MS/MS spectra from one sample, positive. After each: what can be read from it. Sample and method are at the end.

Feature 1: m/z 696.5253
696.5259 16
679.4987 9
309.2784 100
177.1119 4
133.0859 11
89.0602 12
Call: Fragments with one fitting formula: 89.0602 C4H9O2+. No confident formula. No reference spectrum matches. It comes off at 506 s.

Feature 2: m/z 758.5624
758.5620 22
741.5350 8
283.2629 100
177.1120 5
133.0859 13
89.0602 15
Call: Fragments with one fitting formula: 89.0602 C4H9O2+. No confident formula. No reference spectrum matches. It comes off at 507 s.

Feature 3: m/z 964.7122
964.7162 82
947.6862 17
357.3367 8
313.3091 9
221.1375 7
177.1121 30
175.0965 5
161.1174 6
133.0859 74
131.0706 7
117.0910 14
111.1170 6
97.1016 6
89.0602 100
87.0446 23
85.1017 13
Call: Fragments with one fitting formula: 131.0706 C6H11O3+, 111.1170 C8H15+, 97.1016 C7H13+, 89.0602 C4H9O2+, 87.0446 C4H7O2+, 85.1017 C6H13+. Commonly read as 89.0602 (polyethylene glycol unit), though other structures fit. No confident formula. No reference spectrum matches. It comes off at 508 s.

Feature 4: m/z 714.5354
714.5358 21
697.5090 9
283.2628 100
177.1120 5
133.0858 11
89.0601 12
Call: Fragments with one fitting formula: 89.0601 C4H9O2+. No confident formula. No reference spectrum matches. It comes off at 508 s.

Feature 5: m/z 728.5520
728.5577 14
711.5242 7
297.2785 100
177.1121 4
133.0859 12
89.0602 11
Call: Fragments with one fitting formula: 89.0602 C4H9O2+. No confident formula. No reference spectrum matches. It comes off at 509 s.

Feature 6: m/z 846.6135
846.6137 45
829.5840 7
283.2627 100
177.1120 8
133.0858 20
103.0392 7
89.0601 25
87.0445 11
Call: Fragments with one fitting formula: 103.0392 C4H7O3+, 89.0601 C4H9O2+, 87.0445 C4H7O2+. Commonly read as 89.0601 (polyethylene glycol unit), though other structures fit. No confident formula. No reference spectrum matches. It comes off at 509 s.

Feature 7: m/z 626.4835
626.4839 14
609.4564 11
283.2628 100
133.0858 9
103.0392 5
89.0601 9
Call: Fragments with one fitting formula: 89.0601 C4H9O2+. No confident formula. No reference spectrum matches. It comes off at 511 s.

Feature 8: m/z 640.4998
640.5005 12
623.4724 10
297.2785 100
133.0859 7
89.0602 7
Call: Fragments with one fitting formula: 89.0602 C4H9O2+. No confident formula. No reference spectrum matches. It comes off at 512 s.

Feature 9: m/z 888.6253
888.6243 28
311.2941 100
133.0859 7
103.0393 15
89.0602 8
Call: Fragments with one fitting formula: 103.0393 C4H7O3+, 89.0602 C4H9O2+. No confident formula. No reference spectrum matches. It comes off at 515 s.

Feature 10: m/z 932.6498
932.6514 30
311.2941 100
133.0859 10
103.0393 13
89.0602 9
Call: Fragments with one fitting formula: 103.0393 C4H7O3+, 89.0602 C4H9O2+. No confident formula. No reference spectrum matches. It comes off at 516 s.

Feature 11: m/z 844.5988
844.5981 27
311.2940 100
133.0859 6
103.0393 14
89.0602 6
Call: Fragments with one fitting formula: 103.0393 C4H7O3+, 89.0602 C4H9O2+. No confident formula. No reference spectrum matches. It comes off at 516 s.

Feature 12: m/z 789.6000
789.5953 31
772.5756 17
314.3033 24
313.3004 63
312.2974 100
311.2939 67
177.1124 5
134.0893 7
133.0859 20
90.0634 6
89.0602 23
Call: Fragments with one fitting formula: 89.0602 C4H9O2+. Commonly read as 89.0602 (polyethylene glycol unit), though other structures fit. No confident formula. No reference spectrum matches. It comes off at 523 s.

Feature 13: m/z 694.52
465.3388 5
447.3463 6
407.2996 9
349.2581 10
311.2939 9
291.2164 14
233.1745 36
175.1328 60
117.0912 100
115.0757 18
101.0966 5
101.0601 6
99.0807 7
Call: Fragments with one fitting formula: 115.0757 C6H11O2+, 101.0966 C6H13O+, 101.0601 C5H9O2+, 99.0807 C6H11O+. No confident formula. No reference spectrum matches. It comes off at 525 s.

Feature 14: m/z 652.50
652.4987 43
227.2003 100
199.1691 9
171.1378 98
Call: No confident formula. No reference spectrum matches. It comes off at 525 s.

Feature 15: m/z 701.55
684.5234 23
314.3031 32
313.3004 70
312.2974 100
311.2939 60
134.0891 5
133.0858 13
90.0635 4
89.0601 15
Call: Fragments with one fitting formula: 89.0601 C4H9O2+. Commonly read as 89.0601 (polyethylene glycol unit), though other structures fit. No confident formula. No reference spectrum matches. It comes off at 525 s.

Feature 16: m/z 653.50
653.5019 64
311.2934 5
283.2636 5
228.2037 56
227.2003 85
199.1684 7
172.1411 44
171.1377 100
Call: Likely formula C34H66O10 ([M+NH4]+, ion C34H70NO10+). Class: Fatty Acyls. What was isolated is the M+1 isotope of that ion. Confidence 0.84. It comes off at 526 s.

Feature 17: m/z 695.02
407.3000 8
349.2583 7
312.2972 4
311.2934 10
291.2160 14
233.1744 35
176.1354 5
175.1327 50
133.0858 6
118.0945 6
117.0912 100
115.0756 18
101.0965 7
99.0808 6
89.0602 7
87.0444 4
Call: Fragments with one fitting formula: 101.0965 C6H13O+, 99.0808 C6H11O+, 89.0602 C4H9O2+. No confident formula. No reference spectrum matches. It comes off at 526 s.

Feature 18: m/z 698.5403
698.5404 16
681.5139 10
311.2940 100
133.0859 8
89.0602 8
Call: Fragments with one fitting formula: 89.0602 C4H9O2+. No confident formula. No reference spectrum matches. It comes off at 527 s.

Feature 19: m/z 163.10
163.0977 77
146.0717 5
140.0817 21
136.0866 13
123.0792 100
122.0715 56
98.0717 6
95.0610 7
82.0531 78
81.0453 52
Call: Possibly a dimer of the ion at 82.0531. Fragments with one fitting formula: 95.0610 C5H7N2+, 81.0453 C4H5N2+. No confident formula. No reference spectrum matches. It comes off at 528 s.

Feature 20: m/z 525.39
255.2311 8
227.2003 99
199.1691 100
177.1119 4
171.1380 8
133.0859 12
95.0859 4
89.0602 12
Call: Fragments with one fitting formula: 89.0602 C4H9O2+. No confident formula. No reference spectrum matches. It comes off at 530 s.

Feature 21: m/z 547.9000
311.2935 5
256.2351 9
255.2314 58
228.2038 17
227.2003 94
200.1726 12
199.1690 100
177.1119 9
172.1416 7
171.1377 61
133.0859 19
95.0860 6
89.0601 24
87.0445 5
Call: Fragments with one fitting formula: 95.0860 C7H11+, 89.0601 C4H9O2+, 87.0445 C4H7O2+. Commonly read as 89.0601 (polyethylene glycol unit), though other structures fit. No confident formula. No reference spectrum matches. It comes off at 530 s.

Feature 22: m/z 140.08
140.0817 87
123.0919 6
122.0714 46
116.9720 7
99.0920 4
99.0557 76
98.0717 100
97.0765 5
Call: No confident formula. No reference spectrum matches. It comes off at 531 s.

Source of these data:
Sample origin: Homo sapiens
MS platform: Q Exactive
Sample: method: Q Exactive; material: feces
Project: AMG SeedGrant
